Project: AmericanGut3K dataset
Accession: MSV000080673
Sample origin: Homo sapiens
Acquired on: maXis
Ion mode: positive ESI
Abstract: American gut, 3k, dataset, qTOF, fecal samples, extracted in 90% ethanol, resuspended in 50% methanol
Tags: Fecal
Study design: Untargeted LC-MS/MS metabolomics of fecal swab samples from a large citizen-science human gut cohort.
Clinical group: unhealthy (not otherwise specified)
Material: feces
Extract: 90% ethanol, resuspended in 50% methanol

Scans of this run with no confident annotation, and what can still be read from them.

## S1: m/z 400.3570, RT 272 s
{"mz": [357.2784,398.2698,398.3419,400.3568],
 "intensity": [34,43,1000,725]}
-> Ion formula C27H46NO+; adduct and structure open. A better scan would help confirm this.

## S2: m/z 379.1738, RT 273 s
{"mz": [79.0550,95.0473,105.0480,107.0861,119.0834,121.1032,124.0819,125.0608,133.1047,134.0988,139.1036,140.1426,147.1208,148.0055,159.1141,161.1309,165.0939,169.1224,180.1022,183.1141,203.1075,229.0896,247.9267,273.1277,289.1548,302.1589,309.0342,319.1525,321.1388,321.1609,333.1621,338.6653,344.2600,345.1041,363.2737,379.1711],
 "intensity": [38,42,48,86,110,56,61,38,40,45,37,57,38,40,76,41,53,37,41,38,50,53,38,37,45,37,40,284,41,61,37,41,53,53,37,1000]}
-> Ion formula C18H28NaO7+; adduct and structure open. A better scan would help confirm this.

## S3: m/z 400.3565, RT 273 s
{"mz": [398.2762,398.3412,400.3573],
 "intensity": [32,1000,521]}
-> Ion formula C27H46NO+; adduct and structure open. A better scan would help confirm this.

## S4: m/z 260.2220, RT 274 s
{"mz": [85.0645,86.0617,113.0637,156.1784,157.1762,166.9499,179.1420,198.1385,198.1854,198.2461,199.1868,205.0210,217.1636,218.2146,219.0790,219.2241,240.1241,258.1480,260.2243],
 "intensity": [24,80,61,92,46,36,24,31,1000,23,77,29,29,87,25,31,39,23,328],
 "ion": ["","","","","","","","","C12H24NO+","","","","","","","","","","C14H30NO3+ precursor"]}
-> Best ion formula, uncertain: C14H30NO3+. A better scan would help confirm this.
Chance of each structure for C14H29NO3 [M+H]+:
  N-[2-(2-hydroxyethoxy)ethyl]decanamide, CCCCCCCCCC(=O)NCCOCCO (0.29)
  other (0.71)

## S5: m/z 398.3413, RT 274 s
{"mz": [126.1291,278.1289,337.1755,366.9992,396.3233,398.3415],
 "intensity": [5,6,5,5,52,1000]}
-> Ion formula C27H44NO+; adduct and structure open. A better scan would help confirm this.

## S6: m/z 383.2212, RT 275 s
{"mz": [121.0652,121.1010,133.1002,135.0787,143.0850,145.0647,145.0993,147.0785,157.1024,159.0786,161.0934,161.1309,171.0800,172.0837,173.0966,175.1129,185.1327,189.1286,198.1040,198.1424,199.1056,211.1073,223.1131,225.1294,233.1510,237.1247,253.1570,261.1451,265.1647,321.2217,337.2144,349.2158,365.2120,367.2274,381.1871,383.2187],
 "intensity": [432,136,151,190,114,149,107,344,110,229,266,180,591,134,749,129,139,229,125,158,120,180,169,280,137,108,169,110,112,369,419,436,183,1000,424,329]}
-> Ion formula C24H31O4+; adduct and structure open.

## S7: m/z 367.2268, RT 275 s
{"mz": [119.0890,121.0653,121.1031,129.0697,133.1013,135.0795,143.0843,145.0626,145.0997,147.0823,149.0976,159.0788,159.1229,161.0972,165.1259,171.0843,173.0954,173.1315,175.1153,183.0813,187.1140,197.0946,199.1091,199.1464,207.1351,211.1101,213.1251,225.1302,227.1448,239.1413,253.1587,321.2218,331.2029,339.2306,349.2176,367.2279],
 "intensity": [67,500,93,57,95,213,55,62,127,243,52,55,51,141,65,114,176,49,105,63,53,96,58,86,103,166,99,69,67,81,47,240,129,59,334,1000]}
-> Ion formula C24H31O3+; adduct and structure open. A better scan would help confirm this.

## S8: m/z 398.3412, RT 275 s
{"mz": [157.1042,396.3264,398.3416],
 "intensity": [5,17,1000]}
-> Ion formula C27H44NO+; adduct and structure open.

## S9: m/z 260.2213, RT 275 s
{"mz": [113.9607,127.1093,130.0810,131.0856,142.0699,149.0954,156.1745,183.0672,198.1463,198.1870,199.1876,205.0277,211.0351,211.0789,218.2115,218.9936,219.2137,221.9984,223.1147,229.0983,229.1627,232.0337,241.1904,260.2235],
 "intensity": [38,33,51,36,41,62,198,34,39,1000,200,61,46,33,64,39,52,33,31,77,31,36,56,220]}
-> Best ion formula, uncertain: C14H30NO3+. A better scan would help confirm this.

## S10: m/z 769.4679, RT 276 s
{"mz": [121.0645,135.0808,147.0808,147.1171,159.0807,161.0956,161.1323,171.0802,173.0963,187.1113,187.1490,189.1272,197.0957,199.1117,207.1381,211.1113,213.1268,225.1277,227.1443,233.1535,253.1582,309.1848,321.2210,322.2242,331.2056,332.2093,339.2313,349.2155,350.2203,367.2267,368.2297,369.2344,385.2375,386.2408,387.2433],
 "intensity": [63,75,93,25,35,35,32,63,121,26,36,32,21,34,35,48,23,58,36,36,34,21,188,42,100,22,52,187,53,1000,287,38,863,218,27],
 "ion": ["C8H9O+","C9H11O+","C10H11O+","","","","","C12H11O+","C12H13O+","","","","","","","C15H15O+","","C16H17O+","","","","","C23H29O+","","C24H27O+","","C23H31O2+","C24H29O2+","","C24H31O3+","","","C24H33O4+","",""]}
-> Best ion formula, uncertain: C48H65O8+.

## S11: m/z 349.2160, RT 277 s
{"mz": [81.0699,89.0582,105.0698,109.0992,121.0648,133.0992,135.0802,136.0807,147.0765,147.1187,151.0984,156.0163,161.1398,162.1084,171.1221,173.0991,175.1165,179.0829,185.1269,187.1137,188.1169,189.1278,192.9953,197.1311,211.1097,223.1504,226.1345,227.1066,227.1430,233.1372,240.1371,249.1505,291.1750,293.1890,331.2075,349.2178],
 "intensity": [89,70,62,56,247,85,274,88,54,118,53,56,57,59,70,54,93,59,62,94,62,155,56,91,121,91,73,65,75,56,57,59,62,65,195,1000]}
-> [M+H-H2O]+ of C24H30O3; best candidate, uncertain: Drospirenone, CC12CCC(=O)C=C1C1CC1C1C2CCC2(C)C1C1CC1C21CCC(=O)O1.

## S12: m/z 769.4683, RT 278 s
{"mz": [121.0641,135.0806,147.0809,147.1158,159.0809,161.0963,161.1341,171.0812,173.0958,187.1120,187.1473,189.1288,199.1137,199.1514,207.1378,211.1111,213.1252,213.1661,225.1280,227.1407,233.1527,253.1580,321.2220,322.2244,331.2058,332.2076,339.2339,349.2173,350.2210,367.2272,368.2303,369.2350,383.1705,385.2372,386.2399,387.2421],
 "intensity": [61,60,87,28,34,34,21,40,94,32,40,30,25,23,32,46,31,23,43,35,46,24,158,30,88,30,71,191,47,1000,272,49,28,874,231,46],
 "ion": ["C8H9O+","C9H11O+","C10H11O+","","","","","","C12H13O+","","C14H19+","","","","","C15H15O+","","","C16H17O+","","C15H21O2+","","C23H29O+","","C24H27O+","","","","","C24H31O3+","","","","C24H33O4+","",""]}
-> Best ion formula, uncertain: C48H65O8+.

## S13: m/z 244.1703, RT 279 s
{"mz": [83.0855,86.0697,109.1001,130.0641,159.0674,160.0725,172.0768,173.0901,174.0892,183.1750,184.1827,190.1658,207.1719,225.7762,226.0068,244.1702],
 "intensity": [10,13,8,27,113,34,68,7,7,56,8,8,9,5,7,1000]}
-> Ion formula C16H22NO+; adduct and structure open. A better scan would help confirm this.

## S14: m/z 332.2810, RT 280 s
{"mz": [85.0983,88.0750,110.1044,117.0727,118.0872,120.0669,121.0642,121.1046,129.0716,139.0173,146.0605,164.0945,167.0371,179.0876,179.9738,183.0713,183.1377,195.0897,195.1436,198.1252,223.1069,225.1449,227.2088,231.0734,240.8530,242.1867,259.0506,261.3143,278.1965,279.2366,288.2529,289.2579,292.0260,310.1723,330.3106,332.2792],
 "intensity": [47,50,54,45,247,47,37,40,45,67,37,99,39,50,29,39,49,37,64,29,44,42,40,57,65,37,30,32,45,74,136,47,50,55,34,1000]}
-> Best ion formula, uncertain: C18H38NO4+. A better scan would help confirm this.

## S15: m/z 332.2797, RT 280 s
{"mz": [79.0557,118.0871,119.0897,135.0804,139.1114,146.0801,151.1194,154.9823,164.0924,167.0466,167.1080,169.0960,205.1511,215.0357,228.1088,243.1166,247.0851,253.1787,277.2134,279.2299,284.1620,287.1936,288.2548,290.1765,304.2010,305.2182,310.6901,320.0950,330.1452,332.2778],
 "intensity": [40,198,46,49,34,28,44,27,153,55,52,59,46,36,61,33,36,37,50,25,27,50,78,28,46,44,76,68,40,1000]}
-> Best ion formula, uncertain: C18H38NO4+.
